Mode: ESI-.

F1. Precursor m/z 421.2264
• peak 421.2265 I=100 "C20H37O7S- (precursor)"
• peak 202.0788 I=5
• peak 80.9652 I=69 "HO3S-"
-> Tentatively Docusate, CCCCC(CC)COC(=O)CC(C(=O)OCC(CC)CCCC)S(=O)(=O)O (C20H38O7S, [M-H]-). Class: Fatty Acyls. A better scan would help confirm this.
Candidates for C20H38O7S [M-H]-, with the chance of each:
- 0.50 Docusate, CCCCC(CC)COC(=O)CC(C(=O)OCC(CC)CCCC)S(=O)(=O)O
- 0.05 1,4-dioctoxy-1,4-dioxobutane-2-sulfonic acid, CCCCCCCCOC(=O)CC(C(=O)OCCCCCCCC)S(=O)(=O)O
- 0.04 1,4-di(octan-4-yloxy)-1,4-dioxobutane-2-sulfonic acid, CCCCC(CCC)OC(=O)CC(C(=O)OC(CCC)CCCC)S(=O)(=O)O
- 0.04 2,3-bis(2-ethylhexyl)-2-sulfobutanedioic acid, CCCCC(CC)CC(C(=O)O)C(CC(CC)CCCC)(C(=O)O)S(=O)(=O)O
- 0.04 1,4-di(octan-3-yloxy)-1,4-dioxobutane-2-sulfonic acid, CCCCCC(CC)OC(=O)CC(C(=O)OC(CC)CCCCC)S(=O)(=O)O
- 0.33 something else

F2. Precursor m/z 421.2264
• peak 421.2267 I=100 "C20H37O7S- (precursor)"
• peak 202.0788 I=4
• peak 80.9652 I=64 "HO3S-"
-> Tentatively Docusate, CCCCC(CC)COC(=O)CC(C(=O)OCC(CC)CCCC)S(=O)(=O)O (C20H38O7S, [M-H]-). Class: Fatty Acyls. A better scan would help confirm this.
Candidates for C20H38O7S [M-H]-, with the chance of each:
- 0.50 Docusate, CCCCC(CC)COC(=O)CC(C(=O)OCC(CC)CCCC)S(=O)(=O)O
- 0.05 1,4-dioctoxy-1,4-dioxobutane-2-sulfonic acid, CCCCCCCCOC(=O)CC(C(=O)OCCCCCCCC)S(=O)(=O)O
- 0.04 1,4-di(octan-4-yloxy)-1,4-dioxobutane-2-sulfonic acid, CCCCC(CCC)OC(=O)CC(C(=O)OC(CCC)CCCC)S(=O)(=O)O
- 0.04 2,3-bis(2-ethylhexyl)-2-sulfobutanedioic acid, CCCCC(CC)CC(C(=O)O)C(CC(CC)CCCC)(C(=O)O)S(=O)(=O)O
- 0.04 1,4-di(octan-3-yloxy)-1,4-dioxobutane-2-sulfonic acid, CCCCCC(CC)OC(=O)CC(C(=O)OC(CC)CCCCC)S(=O)(=O)O
- 0.33 something else

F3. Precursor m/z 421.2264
• peak 421.2268 I=42 "C20H37O7S- (precursor)"
• peak 202.0788 I=5
• peak 80.9653 I=100 "HO3S-"
-> Tentatively Docusate, CCCCC(CC)COC(=O)CC(C(=O)OCC(CC)CCCC)S(=O)(=O)O (C20H38O7S, [M-H]-). Class: Fatty Acyls. A better scan would help confirm this.
Candidates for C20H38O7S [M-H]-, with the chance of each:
- 0.50 Docusate, CCCCC(CC)COC(=O)CC(C(=O)OCC(CC)CCCC)S(=O)(=O)O
- 0.05 1,4-dioctoxy-1,4-dioxobutane-2-sulfonic acid, CCCCCCCCOC(=O)CC(C(=O)OCCCCCCCC)S(=O)(=O)O
- 0.04 1,4-di(octan-4-yloxy)-1,4-dioxobutane-2-sulfonic acid, CCCCC(CCC)OC(=O)CC(C(=O)OC(CCC)CCCC)S(=O)(=O)O
- 0.04 2,3-bis(2-ethylhexyl)-2-sulfobutanedioic acid, CCCCC(CC)CC(C(=O)O)C(CC(CC)CCCC)(C(=O)O)S(=O)(=O)O
- 0.04 1,4-di(octan-3-yloxy)-1,4-dioxobutane-2-sulfonic acid, CCCCCC(CC)OC(=O)CC(C(=O)OC(CC)CCCCC)S(=O)(=O)O
- 0.33 something else

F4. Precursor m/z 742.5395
• peak 742.5392 I=100 "C41H77NO8P- (precursor)"
• peak 281.2486 I=88 "C18H33O2-"
• peak 202.0788 I=4
• peak 82.5055 I=5
-> Ion C41H77NO8P-, likely [M-H]- of C41H78NO8P; structure open. Class: Glycerophospholipids. A better scan would help confirm this.

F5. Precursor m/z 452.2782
• peak 452.2783 I=68 "C21H43NO7P- (precursor)"
• peak 255.2330 I=100 "C16H31O2- (C5H12NO5P lost)"
• peak 202.0788 I=4
-> A weak lead: LPE 16:0, C21H44NO7P, [M-H]-.

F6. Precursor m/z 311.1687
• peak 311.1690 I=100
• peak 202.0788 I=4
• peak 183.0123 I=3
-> Ion C17H27O3S-, likely [M-H]- of C17H28O3S; structure open.

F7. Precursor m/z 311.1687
• peak 311.1692 I=100 "C17H27O3S- (precursor)"
• peak 202.0788 I=5
• peak 183.0124 I=60 "C8H7O3S- (C9H20 lost)"
-> Tentatively 4-undecan-2-ylbenzenesulfonic acid, CCCCCCCCCC(C)c1ccc(S(=O)(=O)O)cc1 or a related isomer (C17H28O3S, [M-H]-). A better scan would help confirm this.
Candidates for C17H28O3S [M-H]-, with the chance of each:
- 0.13 4-undecan-2-ylbenzenesulfonic acid, CCCCCCCCCC(C)c1ccc(S(=O)(=O)O)cc1
- 0.04 4-undecan-3-ylbenzenesulfonic acid, CCCCCCCCC(CC)c1ccc(S(=O)(=O)O)cc1
- 0.03 C11-LAS, CCCCCCC(CCCC)c1ccc(S(=O)(=O)O)cc1
- 0.80 something else

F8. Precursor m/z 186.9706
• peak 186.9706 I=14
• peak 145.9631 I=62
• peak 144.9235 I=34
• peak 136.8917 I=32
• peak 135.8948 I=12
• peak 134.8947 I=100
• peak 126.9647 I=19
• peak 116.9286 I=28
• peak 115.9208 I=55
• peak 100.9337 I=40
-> Likely inorganic or metal-containing ion.

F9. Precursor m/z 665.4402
• peak 665.4402 I=100 "C34H66O10P- (precursor)"
• peak 255.2330 I=35 "C16H31O2-"
• peak 199.1704 I=81 "C12H23O2-"
-> Tentative composition C34H66O10P-.

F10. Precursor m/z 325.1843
• peak 325.1844 I=100 "C18H29O3S- (precursor)"
• peak 216.0096 I=5
• peak 202.0788 I=7
• peak 184.0198 I=19 "C8H8O3S-•"
• peak 183.0121 I=34 "C8H7O3S- (C10H22 lost)"
-> Likely Dodecylbenzenesulfonic acid, CCCCCCCCCCCCc1ccc(S(=O)(=O)O)cc1 or a close isomer (C18H30O3S, [M-H]-).
Candidates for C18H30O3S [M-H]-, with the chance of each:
- 0.44 Dodecylbenzenesulfonic acid, CCCCCCCCCCCCc1ccc(S(=O)(=O)O)cc1
- 0.12 4-dodecan-3-ylbenzenesulfonic acid, CCCCCCCCCC(CC)c1ccc(S(=O)(=O)O)cc1
- 0.04 2-dodecylbenzenesulfonic acid, CCCCCCCCCCCCc1ccccc1S(=O)(=O)O
- 0.03 4-dodecan-2-ylbenzenesulfonic acid, CCCCCCCCCCC(C)c1ccc(S(=O)(=O)O)cc1
- 0.03 3-dodecylbenzenesulfonic acid, CCCCCCCCCCCCc1cccc(S(=O)(=O)O)c1
- 0.34 something else

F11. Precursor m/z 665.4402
• peak 665.4403 I=100 "C34H66O10P- (precursor)"
• peak 255.2330 I=32 "C16H31O2-"
• peak 199.1705 I=80 "C12H23O2-"
-> Tentative composition C34H66O10P-.

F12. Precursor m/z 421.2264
• peak 421.2268 I=100 "C20H37O7S- (precursor)"
• peak 202.0788 I=7
• peak 80.9653 I=53 "HO3S-"
-> Tentatively Docusate, CCCCC(CC)COC(=O)CC(C(=O)OCC(CC)CCCC)S(=O)(=O)O (C20H38O7S, [M-H]-).
Candidates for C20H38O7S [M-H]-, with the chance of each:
- 0.54 Docusate, CCCCC(CC)COC(=O)CC(C(=O)OCC(CC)CCCC)S(=O)(=O)O
- 0.06 1,4-dioctoxy-1,4-dioxobutane-2-sulfonic acid, CCCCCCCCOC(=O)CC(C(=O)OCCCCCCCC)S(=O)(=O)O
- 0.05 1,4-di(octan-4-yloxy)-1,4-dioxobutane-2-sulfonic acid, CCCCC(CCC)OC(=O)CC(C(=O)OC(CCC)CCCC)S(=O)(=O)O
- 0.04 2,3-bis(2-ethylhexyl)-2-sulfobutanedioic acid, CCCCC(CC)CC(C(=O)O)C(CC(CC)CCCC)(C(=O)O)S(=O)(=O)O
- 0.04 1,4-di(octan-3-yloxy)-1,4-dioxobutane-2-sulfonic acid, CCCCCC(CC)OC(=O)CC(C(=O)OC(CC)CCCCC)S(=O)(=O)O
- 0.27 something else

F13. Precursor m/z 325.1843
• peak 325.1845 I=100 "C18H29O3S- (precursor)"
• peak 202.0788 I=9
• peak 183.0122 I=68 "C8H7O3S- (C10H22 lost)"
-> Ion C18H29O3S-, likely [M-H]- of C18H30O3S; structure open. Class: Benzene and substituted derivatives. A better scan would help confirm this.
Candidates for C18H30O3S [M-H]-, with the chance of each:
- 0.07 4-dodecan-3-ylbenzenesulfonic acid, CCCCCCCCCC(CC)c1ccc(S(=O)(=O)O)cc1
- 0.06 Dodecylbenzenesulfonic acid, CCCCCCCCCCCCc1ccc(S(=O)(=O)O)cc1
- 0.05 2-dodecylbenzenesulfonic acid, CCCCCCCCCCCCc1ccccc1S(=O)(=O)O
- 0.03 4-dodecan-4-ylbenzenesulfonic acid, CCCCCCCCC(CCC)c1ccc(S(=O)(=O)O)cc1
- 0.03 4-dodecan-6-ylbenzenesulfonic acid, CCCCCCC(CCCCC)c1ccc(S(=O)(=O)O)cc1
- 0.76 something else

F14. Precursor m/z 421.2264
• peak 421.2264 I=100 "C20H37O7S- (precursor)"
• peak 326.1877 I=5
• peak 325.1844 I=35 "C18H29O3S- (C2H8O4 lost)"
-> Tentatively Docusate, CCCCC(CC)COC(=O)CC(C(=O)OCC(CC)CCCC)S(=O)(=O)O (C20H38O7S, [M-H]-). Class: Fatty Acyls. A better scan would help confirm this.
Candidates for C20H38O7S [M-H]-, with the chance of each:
- 0.50 Docusate, CCCCC(CC)COC(=O)CC(C(=O)OCC(CC)CCCC)S(=O)(=O)O
- 0.05 1,4-dioctoxy-1,4-dioxobutane-2-sulfonic acid, CCCCCCCCOC(=O)CC(C(=O)OCCCCCCCC)S(=O)(=O)O
- 0.04 1,4-di(octan-4-yloxy)-1,4-dioxobutane-2-sulfonic acid, CCCCC(CCC)OC(=O)CC(C(=O)OC(CCC)CCCC)S(=O)(=O)O
- 0.04 2,3-bis(2-ethylhexyl)-2-sulfobutanedioic acid, CCCCC(CC)CC(C(=O)O)C(CC(CC)CCCC)(C(=O)O)S(=O)(=O)O
- 0.04 1,4-di(octan-3-yloxy)-1,4-dioxobutane-2-sulfonic acid, CCCCCC(CC)OC(=O)CC(C(=O)OC(CC)CCCCC)S(=O)(=O)O
- 0.33 something else

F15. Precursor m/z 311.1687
• peak 311.1693 I=100 "C17H27O3S- (precursor)"
• peak 269.2122 I=22
• peak 213.1495 I=20 "C12H21O3- (C5H6S lost)"
• peak 183.0121 I=43 "C8H7O3S- (C9H20 lost)"
-> Tentatively 4-undecan-2-ylbenzenesulfonic acid, CCCCCCCCCC(C)c1ccc(S(=O)(=O)O)cc1 or a related isomer (C17H28O3S, [M-H]-). Class: Benzene and substituted derivatives. A better scan would help confirm this.
Candidates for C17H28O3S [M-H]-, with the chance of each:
- 0.14 4-undecan-2-ylbenzenesulfonic acid, CCCCCCCCCC(C)c1ccc(S(=O)(=O)O)cc1
- 0.04 4-undecan-3-ylbenzenesulfonic acid, CCCCCCCCC(CC)c1ccc(S(=O)(=O)O)cc1
- 0.03 C11-LAS, CCCCCCC(CCCC)c1ccc(S(=O)(=O)O)cc1
- 0.79 something else

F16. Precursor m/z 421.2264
• peak 421.2264 I=100 "C20H37O7S- (precursor)"
• peak 202.0788 I=8
• peak 80.9652 I=58 "HO3S-"
-> Tentatively Docusate, CCCCC(CC)COC(=O)CC(C(=O)OCC(CC)CCCC)S(=O)(=O)O (C20H38O7S, [M-H]-). Class: Fatty Acyls.
Candidates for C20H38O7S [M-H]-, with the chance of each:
- 0.54 Docusate, CCCCC(CC)COC(=O)CC(C(=O)OCC(CC)CCCC)S(=O)(=O)O
- 0.06 1,4-dioctoxy-1,4-dioxobutane-2-sulfonic acid, CCCCCCCCOC(=O)CC(C(=O)OCCCCCCCC)S(=O)(=O)O
- 0.05 1,4-di(octan-4-yloxy)-1,4-dioxobutane-2-sulfonic acid, CCCCC(CCC)OC(=O)CC(C(=O)OC(CCC)CCCC)S(=O)(=O)O
- 0.04 2,3-bis(2-ethylhexyl)-2-sulfobutanedioic acid, CCCCC(CC)CC(C(=O)O)C(CC(CC)CCCC)(C(=O)O)S(=O)(=O)O
- 0.04 1,4-di(octan-3-yloxy)-1,4-dioxobutane-2-sulfonic acid, CCCCCC(CC)OC(=O)CC(C(=O)OC(CC)CCCCC)S(=O)(=O)O
- 0.27 something else

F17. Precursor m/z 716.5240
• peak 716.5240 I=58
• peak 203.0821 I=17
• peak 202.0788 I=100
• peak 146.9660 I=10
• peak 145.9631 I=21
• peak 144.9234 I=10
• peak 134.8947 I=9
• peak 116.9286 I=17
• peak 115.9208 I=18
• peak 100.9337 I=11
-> Ion C39H75NO8P-, likely [M-H]- of C39H76NO8P; structure open. Class: Glycerophospholipids. A better scan would help confirm this.

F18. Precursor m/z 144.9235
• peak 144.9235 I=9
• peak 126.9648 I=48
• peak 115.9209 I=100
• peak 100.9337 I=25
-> Likely inorganic or metal-containing ion.

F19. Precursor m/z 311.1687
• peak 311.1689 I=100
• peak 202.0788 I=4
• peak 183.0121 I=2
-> Ion C17H27O3S-, likely [M-H]- of C17H28O3S; structure open.

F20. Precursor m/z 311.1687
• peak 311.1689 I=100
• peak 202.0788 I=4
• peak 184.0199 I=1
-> The ion is C17H27O3S-. A better scan would help confirm this.

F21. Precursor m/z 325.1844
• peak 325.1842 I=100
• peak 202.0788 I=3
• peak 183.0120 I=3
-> Tentative composition C18H29O3S-.

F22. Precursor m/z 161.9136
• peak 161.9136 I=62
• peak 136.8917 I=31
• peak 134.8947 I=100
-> Likely inorganic or metal-containing ion.

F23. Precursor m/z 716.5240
• peak 716.5243 I=100 "C39H75NO8P- (precursor)"
• peak 281.2488 I=68 "C18H33O2-"
• peak 255.2331 I=23 "C16H31O2-"
• peak 79.6150 I=5
-> Ion C39H75NO8P-, likely [M-H]- of C39H76NO8P; structure open. Class: Glycerophospholipids.

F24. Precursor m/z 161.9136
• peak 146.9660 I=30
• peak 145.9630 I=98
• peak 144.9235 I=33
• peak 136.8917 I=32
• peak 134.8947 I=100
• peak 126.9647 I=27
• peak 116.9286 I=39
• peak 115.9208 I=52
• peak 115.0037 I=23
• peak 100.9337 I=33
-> Likely inorganic or metal-containing ion.

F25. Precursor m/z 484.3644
• peak 438.3588 I=100 "C26H48NO4- (CH2O2 lost)"
• peak 99.9258 I=39
-> The ion is C27H50NO6-.

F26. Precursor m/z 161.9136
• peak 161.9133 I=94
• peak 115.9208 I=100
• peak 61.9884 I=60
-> Likely inorganic or metal-containing ion. A better scan would help confirm this.

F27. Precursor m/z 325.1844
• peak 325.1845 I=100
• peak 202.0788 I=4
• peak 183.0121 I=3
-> Tentative composition C18H29O3S-.

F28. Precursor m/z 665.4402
• peak 665.4399 I=100 "C34H66O10P- (precursor)"
• peak 255.2329 I=32 "C16H31O2-"
• peak 199.1703 I=80 "C12H23O2-"
-> Tentative composition C34H66O10P-.

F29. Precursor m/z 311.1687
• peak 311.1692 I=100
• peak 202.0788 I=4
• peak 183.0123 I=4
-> Ion C17H27O3S-, likely [M-H]- of C17H28O3S; structure open.

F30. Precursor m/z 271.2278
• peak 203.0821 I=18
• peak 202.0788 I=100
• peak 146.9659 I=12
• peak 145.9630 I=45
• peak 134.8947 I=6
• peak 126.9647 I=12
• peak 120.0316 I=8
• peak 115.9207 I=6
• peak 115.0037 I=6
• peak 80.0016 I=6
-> Tentative composition C16H31O3-. Much of the strong signal is not assigned to this ion.

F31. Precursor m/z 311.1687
• peak 311.1689 I=100 "C17H27O3S- (precursor)"
• peak 202.0788 I=7
• peak 183.0122 I=56 "C8H7O3S- (C9H20 lost)"
-> Tentatively 4-undecan-2-ylbenzenesulfonic acid, CCCCCCCCCC(C)c1ccc(S(=O)(=O)O)cc1 or a related isomer (C17H28O3S, [M-H]-). Class: Benzene and substituted derivatives. A better scan would help confirm this.
Candidates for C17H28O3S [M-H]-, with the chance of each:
- 0.13 4-undecan-2-ylbenzenesulfonic acid, CCCCCCCCCC(C)c1ccc(S(=O)(=O)O)cc1
- 0.04 4-undecan-3-ylbenzenesulfonic acid, CCCCCCCCC(CC)c1ccc(S(=O)(=O)O)cc1
- 0.03 C11-LAS, CCCCCCC(CCCC)c1ccc(S(=O)(=O)O)cc1
- 0.80 something else

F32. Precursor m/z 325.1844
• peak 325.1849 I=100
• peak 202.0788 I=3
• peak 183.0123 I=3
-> Tentative composition C18H29O3S-.

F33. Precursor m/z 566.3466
• peak 506.3253 I=62 "C25H49NO7P- (C2H4O2 lost)"
• peak 281.2487 I=100 "C18H33O2-"
-> A weak lead: LPC 18:1, C26H52NO7P, [M+HCOO]-.

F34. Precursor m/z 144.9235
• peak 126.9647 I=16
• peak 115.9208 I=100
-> Likely inorganic or metal-containing ion.
